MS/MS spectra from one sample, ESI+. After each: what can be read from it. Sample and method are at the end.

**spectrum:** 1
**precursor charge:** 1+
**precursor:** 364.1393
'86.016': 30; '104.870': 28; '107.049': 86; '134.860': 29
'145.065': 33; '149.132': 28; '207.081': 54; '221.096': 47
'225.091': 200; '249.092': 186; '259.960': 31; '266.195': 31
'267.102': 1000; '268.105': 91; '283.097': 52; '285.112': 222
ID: The ion is C18H22NO7+. This scan alone may not settle the call. (p = 0.93). Retention 3.0 min.
Annotated peaks: 285.112 = C17H17O4+ (CH5NO3 lost) | 283.097 = C17H15O4+ (CH7NO3 lost) | 267.102 = C17H15O3+ (CH7NO4 lost) | 249.092 = C17H13O2+ | 225.091 = C15H13O2+ | 221.096 = C16H13O+ | 207.081 = C15H11O+ | 107.049 = C7H7O+

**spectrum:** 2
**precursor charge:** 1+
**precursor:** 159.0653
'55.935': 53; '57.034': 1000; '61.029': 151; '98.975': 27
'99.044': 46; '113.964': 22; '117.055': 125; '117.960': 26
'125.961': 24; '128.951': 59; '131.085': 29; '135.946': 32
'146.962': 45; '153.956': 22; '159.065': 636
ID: Tentative composition C7H11O4+. Possibly formed in the source. (p = 0.82). Retention 2.9 min.
Annotated peaks: 159.065 = precursor | 117.055 = C5H9O3+ (C2H2O lost) | 99.044 = C5H7O2+ (C2H4O2 lost) | 61.029 = C2H5O2+ (C5H6O2 lost) | 57.034 = C3H5O+

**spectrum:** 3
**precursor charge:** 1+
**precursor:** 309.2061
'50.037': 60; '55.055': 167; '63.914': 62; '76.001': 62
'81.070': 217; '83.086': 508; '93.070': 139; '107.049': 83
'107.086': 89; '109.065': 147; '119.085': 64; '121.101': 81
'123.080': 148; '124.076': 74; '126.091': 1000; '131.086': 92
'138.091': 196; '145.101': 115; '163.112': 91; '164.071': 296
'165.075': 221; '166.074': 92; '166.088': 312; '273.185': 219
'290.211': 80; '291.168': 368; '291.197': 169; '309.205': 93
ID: Tentative composition C18H29O4+. This scan alone may not settle the call. Retention 3.1 min.

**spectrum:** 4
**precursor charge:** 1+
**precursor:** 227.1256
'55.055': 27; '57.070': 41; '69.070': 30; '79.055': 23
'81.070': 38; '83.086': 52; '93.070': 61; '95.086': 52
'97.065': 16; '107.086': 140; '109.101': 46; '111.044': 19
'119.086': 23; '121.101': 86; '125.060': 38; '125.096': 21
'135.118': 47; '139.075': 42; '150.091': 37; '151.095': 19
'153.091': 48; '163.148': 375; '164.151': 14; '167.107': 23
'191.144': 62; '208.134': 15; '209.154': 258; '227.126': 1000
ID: Tentative composition C10H20NaO4+. The call may need more than this one scan. Retention 2.9 min.

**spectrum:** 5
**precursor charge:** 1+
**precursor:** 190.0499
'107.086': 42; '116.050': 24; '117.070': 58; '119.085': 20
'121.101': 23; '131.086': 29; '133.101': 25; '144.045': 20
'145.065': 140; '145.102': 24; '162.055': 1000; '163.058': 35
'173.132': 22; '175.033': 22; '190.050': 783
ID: Tentatively Kynurenic acid, O=C(O)c1cc(=O)c2ccccc2[nH]1 (C10H7NO3, [M+H]+). (p = 0.51). Retention 3.0 min.
Structure candidates for C10H7NO3 [M+H]+, most likely first: Kynurenic acid, O=C(O)c1cc(=O)c2ccccc2[nH]1: 0.51 | 8-hydroxy-2-quinolinecarboxylic acid, O=C(O)c1ccc2cccc(O)c2n1: 0.07 | not listed: 0.42
Annotated peaks: 190.050 = precursor | 162.055 = C9H8NO2+ (CO lost)

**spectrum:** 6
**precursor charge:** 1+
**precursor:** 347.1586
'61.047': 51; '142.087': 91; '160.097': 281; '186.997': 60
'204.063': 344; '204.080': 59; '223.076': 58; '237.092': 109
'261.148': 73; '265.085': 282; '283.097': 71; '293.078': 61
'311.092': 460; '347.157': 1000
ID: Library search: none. No formula scored well. Low-mass fragments fit 160.097 C7H14NO3+, 142.087 C7H12NO2+. Retention 2.8 min.

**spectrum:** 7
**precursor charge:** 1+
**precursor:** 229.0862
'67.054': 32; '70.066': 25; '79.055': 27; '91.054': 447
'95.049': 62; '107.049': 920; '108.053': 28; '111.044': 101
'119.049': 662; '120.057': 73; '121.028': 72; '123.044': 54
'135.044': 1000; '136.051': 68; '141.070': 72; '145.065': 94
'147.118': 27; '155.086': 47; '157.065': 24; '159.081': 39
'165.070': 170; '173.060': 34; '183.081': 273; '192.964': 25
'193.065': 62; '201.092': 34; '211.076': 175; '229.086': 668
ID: [M+H]+ of C14H12O3, probably O=C1C=C(C=Cc2ccc(O)cc2)C=C(O)C1. (p = 0.75). Retention 3.0 min.
Structure candidates for C14H12O3 [M+H]+, most likely first: O=C1C=C(C=Cc2ccc(O)cc2)C=C(O)C1: 0.75 | not listed: 0.25
Annotated peaks: 229.086 = precursor | 211.076 = C14H11O2+ (H2O lost) | 193.065 = C14H9O+ (2 H2O lost) | 183.081 = C13H11O+ (CH2O2 lost) | 165.070 = C13H9+ (CH2O2 + H2O lost) | 155.086 = C12H11+ (C2H2O3 lost) | 145.065 = C10H9O+ (C4H4O2 lost) | 141.070 = C11H9+ (C3H4O3 lost) | 135.044 = C8H7O2+ (C6H6O lost) | 123.044 = C7H7O2+ | 121.028 = C7H5O2+ | 119.049 = C8H7O+ | 111.044 = C6H7O2+ | 107.049 = C7H7O+ | 95.049 = C6H7O+ | 91.054 = C7H7+ benzyl/tropylium

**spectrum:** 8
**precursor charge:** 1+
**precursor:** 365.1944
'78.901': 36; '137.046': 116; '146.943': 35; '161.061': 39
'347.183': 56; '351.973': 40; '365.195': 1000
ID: Tentative composition C18H30NaO6+. This scan alone may not settle the call. Retention 3.0 min.

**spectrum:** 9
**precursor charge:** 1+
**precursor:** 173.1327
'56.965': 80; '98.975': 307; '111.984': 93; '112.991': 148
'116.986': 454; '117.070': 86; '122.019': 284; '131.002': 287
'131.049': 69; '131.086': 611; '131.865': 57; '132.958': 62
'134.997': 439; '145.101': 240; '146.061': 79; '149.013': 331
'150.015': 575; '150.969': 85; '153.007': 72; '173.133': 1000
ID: The ion is C13H17+. Some main peaks are unassigned, so the spectrum may be mixed. Retention 2.9 min.

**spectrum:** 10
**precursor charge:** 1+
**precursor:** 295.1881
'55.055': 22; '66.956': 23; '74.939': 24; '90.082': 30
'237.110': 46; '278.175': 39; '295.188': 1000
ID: Tentative composition C15H28NaO4+. Retention 2.8 min.

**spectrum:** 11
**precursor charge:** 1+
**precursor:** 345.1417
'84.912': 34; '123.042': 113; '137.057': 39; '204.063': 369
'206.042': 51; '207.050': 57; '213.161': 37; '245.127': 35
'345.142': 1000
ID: Tentative composition C16H22N2NaO5+. (p = 0.72). Retention 2.8 min.
Structure candidates for C16H22N2O5 [M+Na]+, most likely first: CC(=O)NC(C(=O)NC(Cc1ccc(O)cc1)C(=O)O)C(C)C (in silico): 0.10 | CCC(C)C(NC=O)C(=O)NC(Cc1ccc(O)cc1)C(=O)O (in silico): 0.03 | not listed: 0.87
Annotated peaks: 345.142 = precursor | 245.127 = C12H18N2NaO2+ | 207.050 = C8H10NNaO4+• | 206.042 = C8H9NNaO4+ | 204.063 = C9H11NNaO3+ | 137.057 = C6H10NaO2+ | 123.042 = C5H8NaO2+

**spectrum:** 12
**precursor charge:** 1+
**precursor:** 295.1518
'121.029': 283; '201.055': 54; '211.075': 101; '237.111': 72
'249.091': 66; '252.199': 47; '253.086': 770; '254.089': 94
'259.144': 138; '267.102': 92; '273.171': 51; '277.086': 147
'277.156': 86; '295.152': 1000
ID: Tentative composition C14H24NaO5+. This scan alone may not settle the call. Retention 3.0 min.

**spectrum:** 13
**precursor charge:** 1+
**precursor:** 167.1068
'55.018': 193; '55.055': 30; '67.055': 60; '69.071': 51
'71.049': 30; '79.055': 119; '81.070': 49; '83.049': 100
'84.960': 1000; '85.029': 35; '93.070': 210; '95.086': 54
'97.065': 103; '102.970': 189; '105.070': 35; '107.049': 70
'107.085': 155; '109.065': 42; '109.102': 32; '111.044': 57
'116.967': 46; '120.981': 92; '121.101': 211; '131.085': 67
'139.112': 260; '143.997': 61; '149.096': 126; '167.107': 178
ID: The ion is C10H15O2+. (p = 1.00). Retention 3.0 min.
Annotated peaks: 167.107 = precursor | 149.096 = C10H13O+ (H2O lost) | 139.112 = C9H15O+ (CO lost) | 131.085 = C10H11+ (2 H2O lost) | 121.101 = C9H13+ (CH2O2 lost) | 111.044 = C6H7O2+ (C4H8 lost) | 109.065 = C7H9O+ (C3H6O lost) | 107.085 = C8H11+ (C2H4O2 lost) | 107.049 = C7H7O+ (C3H8O lost) | 97.065 = C6H9O+ (C4H6O lost) | 95.086 = C7H11+ (C3H4O2 lost) | 93.070 = C7H9+ (C3H6O2 lost) | 83.049 = C5H7O+ (C5H8O lost) | 81.070 = C6H9+ (C4H6O2 lost) | 79.055 = C6H7+ (C4H8O2 lost) | 69.071 = C5H9+ (C5H6O2 lost) | 67.055 = C5H7+ | 55.018 = C3H3O+

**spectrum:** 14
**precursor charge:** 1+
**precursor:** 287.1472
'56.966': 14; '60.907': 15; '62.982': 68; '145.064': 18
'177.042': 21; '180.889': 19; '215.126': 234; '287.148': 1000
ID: C12H24NaO6+; most likely C12H24O6 as [M+Na]+. No structure assigned. This scan alone may not settle the call. (p = 0.83). Retention 2.9 min.
Structure candidates for C12H24O6 [M+Na]+, most likely first: 3-[2-[2-(2-propoxyethoxy)ethoxy]ethoxy]propanoic acid, CCCOCCOCCOCCOCCC(=O)O: 0.36 | not listed: 0.64
Annotated peaks: 287.148 = precursor | 215.126 = C9H20NaO4+ (C3H4O2 lost) | 145.064 = C10H9O+

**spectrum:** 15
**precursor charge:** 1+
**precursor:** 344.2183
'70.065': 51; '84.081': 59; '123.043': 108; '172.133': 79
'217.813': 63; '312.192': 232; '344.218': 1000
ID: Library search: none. No formula scored well. Neutral losses: CH4O to 312.192. Low-mass fragments fit 172.133 C9H18NO2+, 84.081 C5H10N+, 70.065 C4H8N+. Retention 3.0 min.

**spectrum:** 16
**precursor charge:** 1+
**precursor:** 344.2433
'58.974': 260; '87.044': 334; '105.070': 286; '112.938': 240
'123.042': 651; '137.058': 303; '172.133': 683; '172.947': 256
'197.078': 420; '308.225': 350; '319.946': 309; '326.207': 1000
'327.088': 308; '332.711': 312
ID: Tentative composition C18H34NO5+. Retention 3.0 min.

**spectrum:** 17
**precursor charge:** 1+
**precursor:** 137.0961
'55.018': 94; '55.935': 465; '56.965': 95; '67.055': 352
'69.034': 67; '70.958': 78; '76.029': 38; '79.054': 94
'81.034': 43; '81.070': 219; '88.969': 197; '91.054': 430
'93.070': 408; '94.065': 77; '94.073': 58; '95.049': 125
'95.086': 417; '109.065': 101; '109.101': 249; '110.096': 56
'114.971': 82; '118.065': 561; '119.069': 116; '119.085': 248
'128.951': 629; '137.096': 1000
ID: The ion is C9H13O+. (p = 1.00). Retention 3.0 min.
Annotated peaks: 137.096 = precursor | 119.085 = C9H11+ (H2O lost) | 109.101 = C8H13+ (CO lost) | 109.065 = C7H9O+ (C2H4 lost) | 95.086 = C7H11+ (C2H2O lost) | 95.049 = C6H7O+ (C3H6 lost) | 93.070 = C7H9+ (C2H4O lost) | 91.054 = C7H7+ (C2H6O lost) | 81.070 = C6H9+ (C3H4O lost) | 81.034 = C5H5O+ (C4H8 lost) | 79.054 = C6H7+ (C3H6O lost) | 69.034 = C4H5O+ (C5H8 lost) | 67.055 = C5H7+ (C4H6O lost) | 55.018 = C3H3O+ (C6H10 lost)

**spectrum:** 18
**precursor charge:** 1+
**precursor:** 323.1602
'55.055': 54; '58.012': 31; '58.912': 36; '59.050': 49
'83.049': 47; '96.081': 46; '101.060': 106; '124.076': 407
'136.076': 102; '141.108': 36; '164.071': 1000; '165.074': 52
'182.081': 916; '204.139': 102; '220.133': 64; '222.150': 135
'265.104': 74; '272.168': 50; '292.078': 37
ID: Tentative composition C16H23N2O5+. (p = 0.51). Retention 2.8 min.
Annotated peaks: 222.150 = C13H20NO2+ | 220.133 = C13H18NO2+ | 204.139 = C13H18NO+ | 182.081 = C9H12NO3+ | 164.071 = C9H10NO2+ | 136.076 = C8H10NO+ | 124.076 = C7H10NO+ | 101.060 = C5H9O2+ | 96.081 = C6H10N+ | 83.049 = C5H7O+ | 59.050 = C3H7O+ | 55.055 = C4H7+

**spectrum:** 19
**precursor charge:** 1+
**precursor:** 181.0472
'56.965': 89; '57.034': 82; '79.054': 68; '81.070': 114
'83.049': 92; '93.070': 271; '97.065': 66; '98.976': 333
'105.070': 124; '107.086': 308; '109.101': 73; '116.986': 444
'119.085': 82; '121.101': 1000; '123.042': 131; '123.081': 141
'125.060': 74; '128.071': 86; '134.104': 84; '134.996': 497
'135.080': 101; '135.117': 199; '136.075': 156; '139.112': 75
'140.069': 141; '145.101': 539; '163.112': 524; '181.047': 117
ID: The ion is C7H10NaO4+. Possibly formed in the source. Some main peaks are unassigned, so the spectrum may be mixed. Retention 2.9 min.

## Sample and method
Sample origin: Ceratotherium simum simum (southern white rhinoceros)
MS platform: Q Exactive
Method: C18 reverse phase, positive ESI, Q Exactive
Extract: methanol-water (1:1)
Sex: female
Material: feces
Health: healthy
Setting: zoo
Latitude and longitude as deposited: 32.88 N, 117.23 W
Project: SD Zoo - Rhino fecal samples 2019
